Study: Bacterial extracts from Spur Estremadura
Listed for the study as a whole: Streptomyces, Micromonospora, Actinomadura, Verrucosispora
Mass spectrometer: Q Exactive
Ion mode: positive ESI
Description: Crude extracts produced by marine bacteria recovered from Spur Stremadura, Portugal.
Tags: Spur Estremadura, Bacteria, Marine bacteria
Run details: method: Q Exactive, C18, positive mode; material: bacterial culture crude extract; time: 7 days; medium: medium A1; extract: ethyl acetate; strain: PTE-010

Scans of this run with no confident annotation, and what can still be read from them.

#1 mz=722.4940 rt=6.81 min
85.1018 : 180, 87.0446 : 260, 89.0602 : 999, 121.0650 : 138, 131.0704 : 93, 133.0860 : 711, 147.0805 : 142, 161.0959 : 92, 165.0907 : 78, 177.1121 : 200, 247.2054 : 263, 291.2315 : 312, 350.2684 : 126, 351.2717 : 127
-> By mass alone: 89.0602 C4H9O2+, 87.0446 C4H7O2+, 85.1018 C6H13+. No confident formula. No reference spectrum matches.

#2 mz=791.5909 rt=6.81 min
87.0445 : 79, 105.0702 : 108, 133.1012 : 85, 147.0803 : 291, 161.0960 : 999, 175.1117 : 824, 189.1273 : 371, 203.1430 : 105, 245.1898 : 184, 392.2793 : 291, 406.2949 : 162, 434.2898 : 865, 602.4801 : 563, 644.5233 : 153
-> By mass alone: 133.1012 C10H13+, 105.0702 C8H9+, 87.0445 C4H7O2+. No confident formula. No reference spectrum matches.

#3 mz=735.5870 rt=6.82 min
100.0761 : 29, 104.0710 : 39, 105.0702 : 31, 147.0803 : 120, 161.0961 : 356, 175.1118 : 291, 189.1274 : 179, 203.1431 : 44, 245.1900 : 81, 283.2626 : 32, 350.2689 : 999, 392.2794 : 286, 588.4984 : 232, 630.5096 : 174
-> Tentative formulas, best first: C43H79N2O7+ 0.18. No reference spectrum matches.

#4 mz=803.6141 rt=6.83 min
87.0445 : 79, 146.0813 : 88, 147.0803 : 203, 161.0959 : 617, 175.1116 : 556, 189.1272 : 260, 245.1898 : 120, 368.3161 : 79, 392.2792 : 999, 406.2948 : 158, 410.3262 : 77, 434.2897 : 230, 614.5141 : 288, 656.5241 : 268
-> By mass alone: 146.0813 C6H12NO3+, 87.0445 C4H7O2+. No confident formula. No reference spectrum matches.

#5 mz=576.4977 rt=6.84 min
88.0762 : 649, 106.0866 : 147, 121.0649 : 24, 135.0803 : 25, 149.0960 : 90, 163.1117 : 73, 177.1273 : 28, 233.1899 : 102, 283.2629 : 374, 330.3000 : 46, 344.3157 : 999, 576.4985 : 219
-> Tentative formulas, best first: C36H66NO4+ 0.82. If C36H66NO4+: main product ions: 344.3157 C20H42NO3+, 330.3000 C19H40NO3+, 283.2629 C18H35O2+, 233.1899 C16H25O+, 163.1117 C11H15O+, 149.0960 C10H13O+. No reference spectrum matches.

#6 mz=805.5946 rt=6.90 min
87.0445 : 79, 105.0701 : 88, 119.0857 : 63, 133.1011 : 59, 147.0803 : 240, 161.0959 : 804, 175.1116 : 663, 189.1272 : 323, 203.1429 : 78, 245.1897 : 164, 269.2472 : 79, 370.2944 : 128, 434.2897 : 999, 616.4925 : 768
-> By mass alone: 133.1011 C10H13+, 119.0857 C9H11+, 105.0701 C8H9+, 87.0445 C4H7O2+. No confident formula. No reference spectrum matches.

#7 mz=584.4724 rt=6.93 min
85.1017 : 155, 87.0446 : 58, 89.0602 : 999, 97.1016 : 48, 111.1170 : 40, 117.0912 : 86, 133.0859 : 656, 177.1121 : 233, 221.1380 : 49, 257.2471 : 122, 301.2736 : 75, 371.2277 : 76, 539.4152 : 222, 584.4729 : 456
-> [M+NH4]+ of C30H62O9; a weak lead is CCCCCCCCCCCCCCOCCOCCOCCOCCOCCOCCOCCOCCO or something close to it.
Peaks: 85.1017: C6H13+; 87.0446: C4H7O2+; 89.0602: C4H9O2+; 97.1016: C7H13+; 117.0912: C6H13O2+; 133.0859: C6H13O3+; 177.1121: C8H17O4+; 221.1380: C10H21O5+; 257.2471: C16H33O2+; 301.2736: C18H37O3+; 371.2277: C16H35O9+; 539.4152: C28H59O9+ (C2H7N lost); 584.4729: C30H66NO9+ (precursor)
Structure candidates for C30H62O9 [M+NH4]+, most likely first: CCCCCCCCCCCCCCOCCOCCOCCOCCOCCOCCOCCOCCO 63%; not listed 37%

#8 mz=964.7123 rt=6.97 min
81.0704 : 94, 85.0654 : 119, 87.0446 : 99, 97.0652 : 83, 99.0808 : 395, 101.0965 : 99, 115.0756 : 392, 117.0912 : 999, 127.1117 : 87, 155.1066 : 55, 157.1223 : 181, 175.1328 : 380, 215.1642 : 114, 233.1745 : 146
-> [M+NH4]+ of C48H98O17, probably CC(O)COC(C)COC(C)COC(C)COC(C)COC(C)COC(C)COC(C)COC(C)COC(C)COC(C)COC(C)COC(C)COC(C)COC(C)COC(C)CO. Class: Organooxygen compounds.
Peaks: 81.0704: C6H9+; 85.0654: C5H9O+; 87.0446: C4H7O2+; 97.0652: C6H9O+; 99.0808: C6H11O+; 101.0965: C6H13O+; 115.0756: C6H11O2+; 117.0912: C6H13O2+; 127.1117: C8H15O+; 155.1066: C9H15O2+; 157.1223: C9H17O2+; 175.1328: C9H19O3+; 215.1642: C12H23O3+; 233.1745: C12H25O4+
Structure candidates for C48H98O17 [M+NH4]+, most likely first: CC(O)COC(C)COC(C)COC(C)COC(C)COC(C)COC(C)COC(C)COC(C)COC(C)COC(C)COC(C)COC(C)COC(C)COC(C)COC(C)CO 71%; OCCCOCCCOCCCOCCCOCCCOCCCOCCCOCCCOCCCOCCCOCCCOCCCOCCCOCCCOCCCOCCCO 9%; not listed 20%

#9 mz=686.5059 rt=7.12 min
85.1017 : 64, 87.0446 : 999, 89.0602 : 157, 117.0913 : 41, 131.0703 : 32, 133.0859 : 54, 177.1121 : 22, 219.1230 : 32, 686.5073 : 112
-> Likely formula C34H68O12 ([M+NH4]+, ion C34H72NO12+).
Peaks: 85.1017: C6H13+; 87.0446: C4H7O2+; 89.0602: C4H9O2+; 117.0913: C6H13O2+; 133.0859: C6H13O3+; 686.5073: C34H72NO12+ (precursor)
Structure candidates for C34H68O12 [M+NH4]+, most likely first: CCCCCCCCCCCCOCCOCCOCCOCCOCCOCCOCCOCCOCCOCCOC(C)=O 43%; CCCCCCCCCCCCOCCOCCOCCOCCOCCOCCOCCOCCOCCOCCC(=O)OC 4%; not listed 53%

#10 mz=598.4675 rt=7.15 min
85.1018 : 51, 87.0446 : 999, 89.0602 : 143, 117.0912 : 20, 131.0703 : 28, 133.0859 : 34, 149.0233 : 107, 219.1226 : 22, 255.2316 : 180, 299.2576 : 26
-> Tentative formulas, best first: C34H64NO7+ 0.70. If C34H64NO7+: peaks explained: 255.2316 C16H31O2+, 149.0233 C8H5O3+, 87.0446 C4H7O2+, 85.1018 C6H13+. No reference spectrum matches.

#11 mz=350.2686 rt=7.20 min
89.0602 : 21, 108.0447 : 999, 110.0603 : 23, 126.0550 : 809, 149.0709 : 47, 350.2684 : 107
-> Likely formula C21H35NO3 ([M+H]+, ion C21H36NO3+).
Peaks: 108.0447: C6H6NO+; 126.0550: C6H8NO2+; 350.2684: C21H36NO3+ (precursor)
Structure candidates for C21H35NO3 [M+H]+, most likely first: N-(3,4-dihydroxyphenyl)-13-methyltetradecanamide, CC(C)CCCCCCCCCCCC(=O)Nc1ccc(O)c(O)c1 12%; not listed 88%

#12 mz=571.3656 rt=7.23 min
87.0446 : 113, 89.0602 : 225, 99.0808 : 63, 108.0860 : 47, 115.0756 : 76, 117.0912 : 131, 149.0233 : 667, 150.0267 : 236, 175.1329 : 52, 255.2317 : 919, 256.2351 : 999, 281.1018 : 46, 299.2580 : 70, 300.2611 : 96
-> By mass alone: 89.0602 C4H9O2+, 87.0446 C4H7O2+. No confident formula. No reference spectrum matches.

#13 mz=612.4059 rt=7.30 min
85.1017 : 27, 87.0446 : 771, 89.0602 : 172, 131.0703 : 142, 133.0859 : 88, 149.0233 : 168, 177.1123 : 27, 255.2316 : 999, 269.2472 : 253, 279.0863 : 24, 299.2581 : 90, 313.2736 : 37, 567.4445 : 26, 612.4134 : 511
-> By mass alone: 89.0602 C4H9O2+, 87.0446 C4H7O2+. Tentative formulas, best first: C40H54NO4+ 0.31; C33H59NO7P+ 0.09. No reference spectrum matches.

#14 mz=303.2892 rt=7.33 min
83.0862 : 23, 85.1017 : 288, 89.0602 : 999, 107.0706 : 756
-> [M+H]+ of C18H38O3; a weak lead is 2-(2-tetradecoxyethoxy)ethanol, CCCCCCCCCCCCCCOCCOCCO or something close to it.
Peaks: 85.1017: C6H13+; 107.0706: C4H11O3+
Structure candidates for C18H38O3 [M+H]+, most likely first: 2-(2-tetradecoxyethoxy)ethanol, CCCCCCCCCCCCCCOCCOCCO 52%; not listed 48%

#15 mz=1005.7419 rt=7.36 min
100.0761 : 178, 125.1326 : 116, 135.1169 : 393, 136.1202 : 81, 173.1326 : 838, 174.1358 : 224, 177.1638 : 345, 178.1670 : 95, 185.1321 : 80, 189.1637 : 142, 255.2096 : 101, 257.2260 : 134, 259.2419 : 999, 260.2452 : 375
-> By mass alone: 173.1326 C13H17+, 135.1169 C10H15+, 125.1326 C9H17+, 100.0761 C5H10NO+. No confident formula. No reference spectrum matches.

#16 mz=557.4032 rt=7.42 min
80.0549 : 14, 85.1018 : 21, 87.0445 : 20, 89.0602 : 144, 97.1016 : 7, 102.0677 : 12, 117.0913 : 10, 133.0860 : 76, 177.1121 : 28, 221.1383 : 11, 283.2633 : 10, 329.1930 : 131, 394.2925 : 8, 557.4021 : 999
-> By mass alone: 97.1016 C7H13+, 89.0602 C4H9O2+, 87.0445 C4H7O2+, 85.1018 C6H13+. No confident formula. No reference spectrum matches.

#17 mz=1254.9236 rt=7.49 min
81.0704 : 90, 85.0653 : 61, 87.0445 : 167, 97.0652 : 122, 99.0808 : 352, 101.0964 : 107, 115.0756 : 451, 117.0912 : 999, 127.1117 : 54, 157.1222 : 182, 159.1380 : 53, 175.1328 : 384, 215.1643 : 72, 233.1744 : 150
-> [M+NH4]+ of C63H128O22, probably CC(O)COC(C)COC(C)COC(C)COC(C)COC(C)COC(C)COC(C)COC(C)COC(C)COC(C)COC(C)COC(C)COC(C)COC(C)COC(C)COC(C)COC(C)COC(C)COC(C)COC(C)CO.
Peaks: 81.0704: C6H9+; 85.0653: C5H9O+; 87.0445: C4H7O2+; 97.0652: C6H9O+; 99.0808: C6H11O+; 101.0964: C6H13O+; 115.0756: C6H11O2+; 117.0912: C6H13O2+; 127.1117: C8H15O+; 157.1222: C9H17O2+; 159.1380: C9H19O2+; 175.1328: C9H19O3+; 215.1643: C12H23O3+; 233.1744: C12H25O4+
Structure candidates for C63H128O22 [M+NH4]+, most likely first: CC(O)COC(C)COC(C)COC(C)COC(C)COC(C)COC(C)COC(C)COC(C)COC(C)COC(C)COC(C)COC(C)COC(C)COC(C)COC(C)COC(C)COC(C)COC(C)COC(C)COC(C)CO 76%; not listed 24%

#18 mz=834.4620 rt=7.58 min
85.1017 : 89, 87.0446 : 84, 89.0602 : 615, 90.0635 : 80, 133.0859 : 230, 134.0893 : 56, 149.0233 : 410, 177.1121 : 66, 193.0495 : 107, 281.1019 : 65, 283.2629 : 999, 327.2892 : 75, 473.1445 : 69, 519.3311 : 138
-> By mass alone: 89.0602 C4H9O2+, 87.0446 C4H7O2+, 85.1017 C6H13+. No confident formula. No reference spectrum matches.

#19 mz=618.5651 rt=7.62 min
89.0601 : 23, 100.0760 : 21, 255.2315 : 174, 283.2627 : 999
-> Tentative composition C36H76NO6+.
Peaks: 255.2315: C16H31O2+; 283.2627: C18H35O2+
Structure candidates for C36H72O6 [M+NH4]+, most likely first: 2-[2-[2-(2-dodecoxyethoxy)ethoxy]ethoxy]ethyl hexadecanoate, CCCCCCCCCCCCCCCC(=O)OCCOCCOCCOCCOCCCCCCCCCCCC 10%; CCCCCCCCCCCCCCCCCCCCCCCCCCCC(=O)OCCOCCOCCOCCO (in silico) 9%; 2-(hydroxymethyl)-6-triacontan-2-yloxyoxane-3,4,5-triol, CCCCCCCCCCCCCCCCCCCCCCCCCCCCC(C)OC1OC(CO)C(O)C(O)C1O 3%; not listed 78%

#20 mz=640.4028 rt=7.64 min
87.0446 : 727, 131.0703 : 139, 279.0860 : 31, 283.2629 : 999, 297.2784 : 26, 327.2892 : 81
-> By mass alone: 87.0446 C4H7O2+. Tentative formulas, best first: C34H58NO10+ 0.16. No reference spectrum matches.

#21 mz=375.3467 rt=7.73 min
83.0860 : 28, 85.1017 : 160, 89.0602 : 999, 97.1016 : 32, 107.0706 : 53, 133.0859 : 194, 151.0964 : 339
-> Likely 2-[2-(2-hexadecoxyethoxy)ethoxy]ethanol, CCCCCCCCCCCCCCCCOCCOCCOCCO or a close isomer (C22H46O4, [M+H]+). Class: Organooxygen compounds.
Peaks: 85.1017: C6H13+; 107.0706: C4H11O3+; 151.0964: C6H15O4+
Structure candidates for C22H46O4 [M+H]+, most likely first: 2-[2-(2-hexadecoxyethoxy)ethoxy]ethanol, CCCCCCCCCCCCCCCCOCCOCCOCCO 71%; not listed 29%

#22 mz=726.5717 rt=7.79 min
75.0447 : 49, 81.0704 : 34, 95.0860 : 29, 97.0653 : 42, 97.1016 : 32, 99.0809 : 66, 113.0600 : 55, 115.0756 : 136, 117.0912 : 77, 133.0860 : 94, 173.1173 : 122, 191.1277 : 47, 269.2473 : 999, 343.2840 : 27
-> By mass alone: 99.0809 C6H11O+. Tentative formulas, best first: C45H76NO6+ 0.13. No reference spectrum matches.

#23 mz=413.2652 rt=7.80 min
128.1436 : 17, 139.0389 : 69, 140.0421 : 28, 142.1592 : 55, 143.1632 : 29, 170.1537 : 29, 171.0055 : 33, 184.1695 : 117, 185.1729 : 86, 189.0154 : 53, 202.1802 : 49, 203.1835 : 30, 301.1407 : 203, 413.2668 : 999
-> [M+Na]+ of C24H38O4; a weak lead is Dioctyl Phthalate, CCCCCCCCOC(=O)c1ccccc1C(=O)OCCCCCCCC or something close to it.

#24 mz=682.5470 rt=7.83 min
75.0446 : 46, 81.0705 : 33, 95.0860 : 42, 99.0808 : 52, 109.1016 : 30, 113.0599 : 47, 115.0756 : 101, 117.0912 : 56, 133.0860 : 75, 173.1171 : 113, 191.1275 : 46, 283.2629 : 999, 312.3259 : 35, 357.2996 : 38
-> Tentative formulas, best first: C36H76NO10+ 0.11. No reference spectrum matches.

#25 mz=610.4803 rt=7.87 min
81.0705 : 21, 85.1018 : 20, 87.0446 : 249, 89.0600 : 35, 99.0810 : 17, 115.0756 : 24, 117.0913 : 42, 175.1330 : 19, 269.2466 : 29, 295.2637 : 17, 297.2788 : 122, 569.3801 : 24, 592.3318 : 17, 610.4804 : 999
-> Likely formula C37H65NO4 ([M+Na]+, ion C37H65NNaO4+). Another ion of the same compound would help confirm this.
Peaks: 81.0705: C6H9+; 85.1018: C6H13+; 87.0446: C4H7O2+; 99.0810: C6H11O+; 115.0756: C6H11O2+; 117.0913: C6H13O2+; 175.1330: C9H19O3+; 269.2466: C17H33O2+; 295.2637: C19H35O2+; 297.2788: C19H37O2+; 610.4804: C37H65NNaO4+ (precursor)

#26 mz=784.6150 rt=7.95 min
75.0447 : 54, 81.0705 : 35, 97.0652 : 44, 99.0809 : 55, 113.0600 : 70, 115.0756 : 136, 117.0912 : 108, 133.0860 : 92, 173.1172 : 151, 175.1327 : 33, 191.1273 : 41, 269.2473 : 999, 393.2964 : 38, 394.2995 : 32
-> By mass alone: 99.0809 C6H11O+, 75.0447 C3H7O2+. No confident formula. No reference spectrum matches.

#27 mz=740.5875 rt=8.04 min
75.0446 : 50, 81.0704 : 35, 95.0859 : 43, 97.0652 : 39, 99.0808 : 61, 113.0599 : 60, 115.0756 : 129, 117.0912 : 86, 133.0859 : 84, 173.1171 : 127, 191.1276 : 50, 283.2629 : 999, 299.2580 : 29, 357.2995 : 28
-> Tentative formulas, best first: C46H78NO6+ 0.13. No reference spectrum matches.

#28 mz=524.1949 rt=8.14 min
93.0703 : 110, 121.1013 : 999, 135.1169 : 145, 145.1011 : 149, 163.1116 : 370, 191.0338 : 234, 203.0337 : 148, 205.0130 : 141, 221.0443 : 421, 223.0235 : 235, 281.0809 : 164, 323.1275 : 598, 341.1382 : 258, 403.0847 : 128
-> By mass alone: 145.1011 C11H13+, 135.1169 C10H15+, 121.1013 C9H13+, 93.0703 C7H9+. No confident formula. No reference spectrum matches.

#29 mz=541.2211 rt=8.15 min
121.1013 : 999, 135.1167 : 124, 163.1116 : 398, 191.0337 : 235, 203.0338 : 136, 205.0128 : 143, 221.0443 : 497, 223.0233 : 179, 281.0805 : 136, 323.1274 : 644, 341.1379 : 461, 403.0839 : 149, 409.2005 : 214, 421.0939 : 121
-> By mass alone: 135.1167 C10H15+, 121.1013 C9H13+. Tentative formulas, best first: C33H33O7+ 0.31; C31H34NaO7+ 0.08. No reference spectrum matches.
